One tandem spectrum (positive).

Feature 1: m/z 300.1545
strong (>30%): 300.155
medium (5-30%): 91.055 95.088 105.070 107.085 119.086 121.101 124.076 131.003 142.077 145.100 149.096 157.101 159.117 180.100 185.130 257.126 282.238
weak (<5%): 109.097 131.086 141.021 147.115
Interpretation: [M+Na]+ of C16H23NO3; best candidate, uncertain: O=C(CCCCc1ccc(O)c(O)c1)N1CCCCC1. Another ion of the same compound would help confirm this. RT = 4.3 min.
Peak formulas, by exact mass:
  91.055 = C7H7+
  105.070 = C8H9+
  119.086 = C9H11+
  124.076 = C7H10NO+
  131.086 = C10H11+
  149.096 = C10H13O+
  159.117 = C12H15+
  180.100 = C8H15NNaO2+
  300.155 = C16H23NNaO3+ precursor

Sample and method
Sample origin: Homo sapiens
Mass spectrometer: impact
Study design: Fecal metabolomics of children and adolescents with type 1 diabetes compared with healthy controls. Stool extracts were analysed by untargeted LC-MS/MS, with solvent, resuspension and no-injection blanks and standard mixes as controls.
Extract: methanol-water (1:1)
Material: feces
Method: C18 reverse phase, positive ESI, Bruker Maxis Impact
Clinical group: healthy
Data set: SEED Grants - - Fecal
Tags: GNPS, SEED Grants, Metabolomics, Fecal
MassIVE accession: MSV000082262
